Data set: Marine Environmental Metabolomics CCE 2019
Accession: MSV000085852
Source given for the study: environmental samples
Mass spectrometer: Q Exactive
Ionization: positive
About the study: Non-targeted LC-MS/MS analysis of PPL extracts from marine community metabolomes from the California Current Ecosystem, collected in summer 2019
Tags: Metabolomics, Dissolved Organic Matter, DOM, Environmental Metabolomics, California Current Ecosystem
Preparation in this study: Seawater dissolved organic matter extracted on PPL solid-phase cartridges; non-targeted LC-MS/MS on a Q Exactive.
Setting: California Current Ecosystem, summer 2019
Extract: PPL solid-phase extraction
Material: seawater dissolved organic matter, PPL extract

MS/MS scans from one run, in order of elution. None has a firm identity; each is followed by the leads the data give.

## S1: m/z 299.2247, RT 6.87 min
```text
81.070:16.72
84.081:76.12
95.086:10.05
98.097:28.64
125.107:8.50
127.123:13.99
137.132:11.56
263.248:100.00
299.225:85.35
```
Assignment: Mass differences fit HCl to 263.248. Fragments with one fitting formula: 137.132 C10H17+, 127.123 C7H15N2+, 125.107 C7H13N2+, 98.097 C6H12N+, 95.086 C7H11+, 84.081 C5H10N+, 81.070 C6H9+.

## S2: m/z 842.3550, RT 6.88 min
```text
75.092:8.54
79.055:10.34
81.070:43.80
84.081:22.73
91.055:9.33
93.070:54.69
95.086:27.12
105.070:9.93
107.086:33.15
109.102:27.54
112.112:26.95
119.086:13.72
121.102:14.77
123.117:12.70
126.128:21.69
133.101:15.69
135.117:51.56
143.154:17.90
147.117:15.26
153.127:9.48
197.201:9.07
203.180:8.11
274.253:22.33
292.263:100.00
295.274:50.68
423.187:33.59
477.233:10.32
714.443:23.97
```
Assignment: Fragments with one fitting formula: 147.117 C11H15+, 143.154 C8H19N2+, 135.117 C10H15+, 133.101 C10H13+, 126.128 C8H16N+, 123.117 C9H15+, 121.102 C9H13+, 119.086 C9H11+, 112.112 C7H14N+, 109.102 C8H13+, 107.086 C8H11+, 105.070 C8H9+, 95.086 C7H11+, 93.070 C7H9+, 91.055 C7H7+, 84.081 C5H10N+, 81.070 C6H9+, 75.092 C3H11N2+.

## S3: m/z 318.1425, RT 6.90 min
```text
79.055:11.33 "C6H7+"
81.070:68.80 "C6H9+"
91.055:9.12 "C7H7+"
93.070:100.00 "C7H9+"
95.086:40.45 "C7H11+"
105.070:31.32 "C8H9+"
107.086:45.41 "C8H11+"
109.102:33.96 "C8H13+"
119.086:46.58 "C9H11+ (C6H18BrNO lost)"
121.101:26.42 "C9H13+ (C6H16BrNO lost)"
123.117:11.90 "C9H15+ (C6H14BrNO lost)"
133.101:25.10 "C10H13+ (C5H16BrNO lost)"
135.117:73.83 "C10H15+ (C5H14BrNO lost)"
137.133:6.94 "C10H17+ (C5H12BrNO lost)"
147.117:37.28 "C11H15+ (C4H14BrNO lost)"
149.133:14.72 "C11H17+ (C4H12BrNO lost)"
153.127:4.14 "C10H17O+ (C5H12BrN lost)"
158.980:17.61 "C6H8Br+ (C9H21NO lost)"
161.133:16.26 "C12H17+ (C3H12BrNO lost)"
175.148:4.36
187.012:4.79 "C8H12Br+ (C7H17NO lost)"
203.179:47.78
215.043:6.65 "C10H16Br+ (C5H13NO lost)"
227.043:6.36
283.105:6.59
318.140:6.28 "precursor"
```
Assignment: C15H29BrNO+; most likely C15H25BrO as [M+NH4]+. No structure assigned. (p = 0.82)

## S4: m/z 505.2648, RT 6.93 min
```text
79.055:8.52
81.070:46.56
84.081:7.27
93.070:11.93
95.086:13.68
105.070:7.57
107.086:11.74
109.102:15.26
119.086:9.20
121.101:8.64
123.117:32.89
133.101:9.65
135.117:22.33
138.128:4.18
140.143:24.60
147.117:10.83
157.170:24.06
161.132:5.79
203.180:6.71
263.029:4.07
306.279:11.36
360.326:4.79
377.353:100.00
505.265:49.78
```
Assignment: Fragments with one fitting formula: 161.132 C12H17+, 157.170 C9H21N2+, 147.117 C11H15+, 140.143 C9H18N+, 135.117 C10H15+, 133.101 C10H13+, 123.117 C9H15+, 121.101 C9H13+, 119.086 C9H11+, 109.102 C8H13+, 107.086 C8H11+, 105.070 C8H9+, 95.086 C7H11+, 93.070 C7H9+, 84.081 C5H10N+, 81.070 C6H9+, 79.055 C6H7+.

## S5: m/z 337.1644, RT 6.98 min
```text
107.086:23.11 "C8H11+"
119.086:27.08 "C9H11+"
133.101:23.14 "C10H13+"
145.101:28.05 "C11H13+ (C7H12O6 lost)"
157.101:29.30 "C12H13+ (C6H12O6 lost)"
171.117:27.05 "C13H15+ (C5H10O6 lost)"
173.096:26.46 "C12H13O+ (C6H12O5 lost)"
189.091:25.15 "C12H13O2+ (C6H12O4 lost)"
199.112:25.61 "C14H15O+ (C4H10O5 lost)"
203.107:23.93 "C13H15O2+ (C5H10O4 lost)"
213.127:34.11 "C15H17O+ (C3H8O5 lost)"
217.122:30.35 "C14H17O2+ (C4H8O4 lost)"
231.102:25.34 "C14H15O3+ (C4H10O3 lost)"
231.138:38.77 "C15H19O2+ (C3H6O4 lost)"
241.122:24.44 "C16H17O2+ (C2H8O4 lost)"
242.126:27.37
245.117:26.76 "C15H17O3+ (C3H8O3 lost)"
245.154:25.78 "C16H21O2+ (C2H4O4 lost)"
256.141:32.23
259.133:69.38 "C16H19O3+ (C2H6O3 lost)"
273.149:40.65 "C17H21O3+ (CH2O2 + H2O lost)"
277.144:25.88 "C16H21O4+ (C2H4O2 lost)"
291.159:33.45 "C17H23O4+ (CH2O2 lost)"
301.144:35.50 "C18H21O4+ (2 H2O lost)"
302.147:100.00
319.155:60.69 "C18H23O5+ (H2O lost)"
320.157:79.44
337.165:43.14 "precursor"
```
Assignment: C18H25O6+; most likely C18H24O6 as [M+H]+. No structure assigned. (p = 0.97)

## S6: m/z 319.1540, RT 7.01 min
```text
81.071:33.74 "C6H9+"
93.070:22.79 "C7H9+"
95.086:22.74 "C7H11+"
105.070:25.10 "C8H9+"
107.086:25.78 "C8H11+"
119.086:26.29 "C9H11+"
121.101:22.92 "C9H13+ (C9H10O5 lost)"
143.086:23.07 "C11H11+ (C7H12O5 lost)"
145.101:27.37 "C11H13+ (C7H10O5 lost)"
157.101:35.03 "C12H13+ (C6H10O5 lost)"
159.117:22.50 "C12H15+ (C6H8O5 lost)"
171.117:26.86 "C13H15+ (C5H8O5 lost)"
173.096:22.75 "C12H13O+ (C6H10O4 lost)"
185.096:21.37 "C13H13O+ (C5H10O4 lost)"
185.133:25.93 "C14H17+ (C4H6O5 lost)"
199.112:38.06 "C14H15O+ (C4H8O4 lost)"
213.127:45.80 "C15H17O+ (C3H6O4 lost)"
217.122:24.65
227.143:27.44 "C16H19O+ (C2H4O4 lost)"
231.137:22.01
241.122:54.49 "C16H17O2+ (C2H6O3 lost)"
255.138:46.66 "C17H19O2+ (CH2O2 + H2O lost)"
259.133:42.48
273.149:45.70 "C17H21O3+ (CH2O2 lost)"
283.133:25.68 "C18H19O3+ (2 H2O lost)"
301.144:75.10 "C18H21O4+ (H2O lost)"
301.180:27.86
319.154:100.00 "precursor"
```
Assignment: C18H23O5+; most likely C18H22O5 as [M+H]+. No structure assigned. (p = 0.88)

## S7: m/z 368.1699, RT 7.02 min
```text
81.070:5.80 "C6H9+"
101.060:7.26 "C5H9O2+"
220.097:7.61 "C12H14NO3+ (C6H12O4 lost)"
259.169:4.08 "C17H23O2+ (CH3NO5 lost)"
262.107:100.00 "C14H16NO4+ (C4H10O3 lost)"
273.148:4.19
287.164:27.95
294.133:22.22 "C15H20NO5+ (C3H6O2 lost)"
304.118:7.07 "C16H18NO5+ (C2H8O2 lost)"
305.138:4.47 "C17H21O5+ (CH5NO2 lost)"
305.175:6.11
315.159:8.22
333.133:5.73
333.170:26.59
336.145:7.92 "C17H22NO6+ (CH4O lost)"
351.143:7.12
351.181:10.86
368.171:8.89 "precursor"
```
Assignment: Tentative composition C18H26NO7+. (p = 0.62)

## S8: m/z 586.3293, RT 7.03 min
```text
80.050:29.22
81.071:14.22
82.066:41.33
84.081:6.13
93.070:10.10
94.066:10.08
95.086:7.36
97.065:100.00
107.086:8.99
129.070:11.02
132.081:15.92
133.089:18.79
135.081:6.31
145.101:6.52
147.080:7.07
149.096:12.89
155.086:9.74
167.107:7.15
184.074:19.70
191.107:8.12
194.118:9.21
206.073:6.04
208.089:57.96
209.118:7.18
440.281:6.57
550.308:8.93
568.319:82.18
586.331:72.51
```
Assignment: Mass differences fit H2O to 568.319. Fragments with one fitting formula: 155.086 C12H11+, 149.096 C10H13O+, 147.080 C10H11O+, 135.081 C9H11O+, 132.081 C9H10N+, 129.070 C10H9+, 107.086 C8H11+, 97.065 C6H9O+, 95.086 C7H11+, 94.066 C6H8N+, 93.070 C7H9+, 84.081 C5H10N+, 82.066 C5H8N+, 81.071 C6H9+.

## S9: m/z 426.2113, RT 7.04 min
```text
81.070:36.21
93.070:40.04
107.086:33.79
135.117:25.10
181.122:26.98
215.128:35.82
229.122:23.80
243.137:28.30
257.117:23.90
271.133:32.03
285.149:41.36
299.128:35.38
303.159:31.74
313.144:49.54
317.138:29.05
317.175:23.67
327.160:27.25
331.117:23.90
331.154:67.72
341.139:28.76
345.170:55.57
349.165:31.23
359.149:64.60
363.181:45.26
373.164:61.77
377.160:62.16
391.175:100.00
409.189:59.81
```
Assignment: Mass differences fit H2O + NH3 to 391.175. Fragments with one fitting formula: 135.117 C10H15+, 107.086 C8H11+, 93.070 C7H9+, 81.070 C6H9+. Candidate ion formulas, none certain: C21H32NO8+ (score 0.19, explains 84%).

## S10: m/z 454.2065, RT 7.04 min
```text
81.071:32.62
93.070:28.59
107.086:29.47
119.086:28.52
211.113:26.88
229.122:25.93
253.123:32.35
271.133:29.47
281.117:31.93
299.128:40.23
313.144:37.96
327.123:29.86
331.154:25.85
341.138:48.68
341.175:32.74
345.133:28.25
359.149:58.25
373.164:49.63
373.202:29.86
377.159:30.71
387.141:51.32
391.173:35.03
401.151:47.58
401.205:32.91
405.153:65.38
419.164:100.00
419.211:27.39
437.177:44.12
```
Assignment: Ion formula C22H32NO9+; adduct and structure open.

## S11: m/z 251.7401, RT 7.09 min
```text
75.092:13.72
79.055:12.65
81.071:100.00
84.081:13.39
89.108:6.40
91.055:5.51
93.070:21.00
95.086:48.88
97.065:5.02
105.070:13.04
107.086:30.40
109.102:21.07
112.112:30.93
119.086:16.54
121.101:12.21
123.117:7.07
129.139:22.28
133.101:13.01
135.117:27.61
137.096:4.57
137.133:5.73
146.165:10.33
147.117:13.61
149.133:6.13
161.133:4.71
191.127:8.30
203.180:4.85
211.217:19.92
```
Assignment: No confident match or formula.

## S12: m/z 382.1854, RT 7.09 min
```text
81.071:87.07 "C6H9+"
95.086:93.35 "C7H11+"
145.101:46.62 "C11H13+"
157.101:40.06 "C12H13+"
173.096:33.12 "C12H13O+"
185.096:32.10 "C13H13O+ (C6H15NO6 lost)"
201.091:38.07 "C13H13O2+ (C6H15NO5 lost)"
217.122:36.60 "C14H17O2+ (C5H11NO5 lost)"
241.123:32.55 "C16H17O2+ (C3H11NO5 lost)"
245.118:36.63 "C15H17O3+ (C4H11NO4 lost)"
259.133:36.68 "C16H19O3+ (C3H9NO4 lost)"
262.143:48.95
276.159:48.61 "C16H22NO3+ (C3H6O4 lost)"
287.128:45.81 "C17H19O4+ (C2H9NO3 lost)"
287.164:42.46 "C18H23O3+ (CH5NO4 lost)"
301.144:42.78 "C18H21O4+ (CH7NO3 lost)"
301.180:53.69
305.139:36.53 "C17H21O5+ (C2H7NO2 lost)"
319.155:69.34 "C18H23O5+ (CH5NO2 lost)"
319.191:32.63
329.138:32.78
329.175:69.81
333.134:46.28 "C18H21O6+ (CH7NO lost)"
336.182:36.66 "C18H26NO5+ (CH2O2 lost)"
347.149:94.56 "C19H23O6+ (H2O + NH3 lost)"
347.186:100.00
365.159:92.20 "C19H25O7+ (NH3 lost)"
365.198:51.44
```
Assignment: Ion formula C19H28NO7+; adduct and structure open. (p = 0.97)

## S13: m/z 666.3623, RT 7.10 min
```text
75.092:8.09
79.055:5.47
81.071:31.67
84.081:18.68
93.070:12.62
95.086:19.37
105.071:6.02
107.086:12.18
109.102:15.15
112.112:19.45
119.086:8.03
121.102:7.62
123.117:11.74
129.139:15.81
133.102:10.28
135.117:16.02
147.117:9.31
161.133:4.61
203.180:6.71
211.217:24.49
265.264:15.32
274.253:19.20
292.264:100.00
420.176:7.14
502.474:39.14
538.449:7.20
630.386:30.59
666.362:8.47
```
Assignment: Fragments with one fitting formula: 147.117 C11H15+, 135.117 C10H15+, 133.102 C10H13+, 129.139 C7H17N2+, 123.117 C9H15+, 121.102 C9H13+, 119.086 C9H11+, 112.112 C7H14N+, 109.102 C8H13+, 107.086 C8H11+, 105.071 C8H9+, 95.086 C7H11+, 93.070 C7H9+, 81.071 C6H9+.

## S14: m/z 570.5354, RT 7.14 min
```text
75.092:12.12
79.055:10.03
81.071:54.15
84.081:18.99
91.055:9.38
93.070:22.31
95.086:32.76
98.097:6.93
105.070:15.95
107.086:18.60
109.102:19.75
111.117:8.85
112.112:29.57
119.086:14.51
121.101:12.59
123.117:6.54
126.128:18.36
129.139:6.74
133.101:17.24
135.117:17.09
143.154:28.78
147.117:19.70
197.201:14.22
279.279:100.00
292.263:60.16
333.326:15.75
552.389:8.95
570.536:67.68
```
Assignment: Fragments with one fitting formula: 147.117 C11H15+, 143.154 C8H19N2+, 135.117 C10H15+, 133.101 C10H13+, 129.139 C7H17N2+, 126.128 C8H16N+, 123.117 C9H15+, 121.101 C9H13+, 119.086 C9H11+, 112.112 C7H14N+, 111.117 C8H15+, 109.102 C8H13+, 107.086 C8H11+, 105.070 C8H9+, 98.097 C6H12N+, 95.086 C7H11+, 93.070 C7H9+, 91.055 C7H7+, 84.081 C5H10N+, 81.071 C6H9+, 79.055 C6H7+. Candidate ion formulas, none certain: C37H68N3O+ (score 0.28, explains 92%).

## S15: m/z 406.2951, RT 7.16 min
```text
79.055:4.31 "C6H7+"
81.071:6.35 "C6H9+"
84.081:3.77 "C5H10N+"
91.055:3.27 "C7H7+"
93.070:5.46 "C7H9+"
95.086:7.43 "C7H11+"
105.070:4.06 "C8H9+"
107.086:5.64 "C8H11+"
109.065:2.88 "C7H9O+"
119.086:3.68 "C9H11+"
121.101:3.00 "C9H13+"
135.117:3.69 "C10H15+"
158.081:6.75 "C7H12NO3+"
180.138:6.79 "C11H18NO+"
256.155:13.55 "C13H22NO4+ (C11H18 lost)"
312.268:3.34 "C22H34N+ (C2H6O4 lost)"
325.180:4.00
343.157:3.13
343.190:3.88
353.173:2.99
371.148:3.65
371.189:8.42
374.161:3.15
388.220:3.66
388.285:18.58 "C24H38NO3+ (H2O lost)"
389.152:4.96
389.202:6.98
406.296:100.00 "precursor"
```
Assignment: C24H40NO4+; most likely C24H39NO4 as [M+H]+. No structure assigned. (p = 0.76)

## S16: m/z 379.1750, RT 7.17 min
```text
81.071:100.00 "C6H9+"
93.070:72.21 "C7H9+"
95.086:38.36 "C7H11+"
107.086:53.82 "C8H11+"
109.065:42.91 "C7H9O+"
119.086:52.97 "C9H11+"
133.101:41.09 "C10H13+"
135.117:48.30 "C10H15+"
157.101:51.39 "C12H13+"
171.117:48.23 "C13H15+"
173.096:43.68 "C12H13O+"
199.112:44.14 "C14H15O+ (C6H12O6 lost)"
213.128:55.74 "C15H17O+ (C5H10O6 lost)"
227.107:45.53 "C15H15O2+ (C5H12O5 lost)"
231.138:40.32 "C15H19O2+ (C5H8O5 lost)"
241.122:68.23 "C16H17O2+ (C4H10O5 lost)"
255.138:44.99 "C17H19O2+ (C3H8O5 lost)"
273.149:49.07 "C17H21O3+ (C3H6O4 lost)"
283.133:45.30 "C18H19O3+ (C2H8O4 lost)"
287.129:45.68 "C17H19O4+ (C3H8O3 lost)"
301.144:75.25 "C18H21O4+ (C2H6O3 lost)"
315.159:62.30 "C19H23O4+ (CH2O2 + H2O lost)"
319.155:63.84 "C18H23O5+ (C2H4O2 lost)"
329.140:41.48 "C19H21O5+ (CH6O2 lost)"
333.171:38.88 "C19H25O5+ (CH2O2 lost)"
347.151:38.36 "C19H23O6+ (CH4O lost)"
361.165:73.63 "C20H25O6+ (H2O lost)"
379.174:78.95 "precursor"
```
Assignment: C20H27O7+; most likely C20H26O7 as [M+H]+. No structure assigned. (p = 0.84).
Candidates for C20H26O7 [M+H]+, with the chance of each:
  COC(=O)CC1OC(=O)C=C2C3(C)CCCC(C)(C(C)=O)C3C(O)C3OC213 (0.19)
  CC1COC2C1C13OC4OC(=O)CC45C(C(C)(C)C)CC(OC1=O)C35C2O (0.04)
  C=C1CC23CC1(O)CCC2C12OC(=O)C(C)(CC(O)C1O)C2C3C(=O)OC (0.03)
  none of these (0.74)

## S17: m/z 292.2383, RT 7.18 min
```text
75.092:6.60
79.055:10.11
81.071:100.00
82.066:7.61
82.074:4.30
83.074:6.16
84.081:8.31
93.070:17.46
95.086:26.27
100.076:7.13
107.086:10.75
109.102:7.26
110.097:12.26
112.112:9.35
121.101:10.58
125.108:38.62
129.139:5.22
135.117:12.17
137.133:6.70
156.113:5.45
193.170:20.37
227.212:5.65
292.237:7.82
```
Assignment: Candidate ion formulas, none certain: C17H30N3O+ (score 0.66, explains 93%). If right, neutral C17H29N3O, [M+H]+. Assuming C17H30N3O+: peaks explained: 227.212 C13H27N2O+, 193.170 C12H21N2+, 156.113 C7H14N3O+, 137.133 C10H17+, 135.117 C10H15+, 129.139 C7H17N2+, 125.108 C7H13N2+, 121.101 C9H13+, 112.112 C7H14N+, 110.097 C7H12N+, 109.102 C8H13+, 107.086 C8H11+, 100.076 C5H10NO+, 95.086 C7H11+, 93.070 C7H9+, 84.081 C5H10N+, 82.066 C5H8N+, 81.071 C6H9+, 79.055 C6H7+, 75.092 C3H11N2+.

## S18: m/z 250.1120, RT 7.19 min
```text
81.070:15.10 "C6H9+ (C5H7N5S lost)"
93.070:5.40 "C7H9+ (C4H7N5S lost)"
95.050:7.87
105.070:4.35 "C8H9+ (C3H7N5S lost)"
109.065:9.10
134.046:5.08 "C5H4N5+ (C6H12S lost)"
135.117:4.13
137.060:11.61
151.075:5.01
169.086:5.95
176.107:4.43
182.050:100.00 "C6H8N5S+ (C5H8 lost)"
190.087:4.20
190.121:23.63 "C10H14N4+•"
194.050:14.84 "C7H8N5S+ (C4H8 lost)"
201.112:8.08
218.118:9.78
232.097:6.46
232.138:6.49
250.112:77.64 "precursor"
```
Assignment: [M+H]+ of C11H15N5S; best candidate, uncertain: N-(3-methylbut-2-enyl)-2-methylsulfanyl-7H-purin-6-amine, CSc1nc(NCC=C(C)C)c2[nH]cnc2n1. This scan alone may not settle the call. (p = 0.55).
Candidates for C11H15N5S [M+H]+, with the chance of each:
  N-(3-methylbut-2-enyl)-2-methylsulfanyl-7H-purin-6-amine, CSc1nc(NCC=C(C)C)c2[nH]cnc2n1 (0.55)
  none of these (0.45)

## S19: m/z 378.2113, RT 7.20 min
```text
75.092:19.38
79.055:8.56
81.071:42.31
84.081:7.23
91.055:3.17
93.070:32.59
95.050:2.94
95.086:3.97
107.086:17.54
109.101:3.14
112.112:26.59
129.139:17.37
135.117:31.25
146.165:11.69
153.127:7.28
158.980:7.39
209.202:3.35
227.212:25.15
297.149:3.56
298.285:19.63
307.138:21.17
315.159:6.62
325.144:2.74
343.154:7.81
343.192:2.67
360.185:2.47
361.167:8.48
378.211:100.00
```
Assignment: Fragments with one fitting formula: 153.127 C10H17O+, 146.165 C7H20N3+, 135.117 C10H15+, 129.139 C7H17N2+, 112.112 C7H14N+, 109.101 C8H13+, 107.086 C8H11+, 95.086 C7H11+, 95.050 C6H7O+, 93.070 C7H9+, 91.055 C7H7+, 84.081 C5H10N+, 81.071 C6H9+, 79.055 C6H7+.
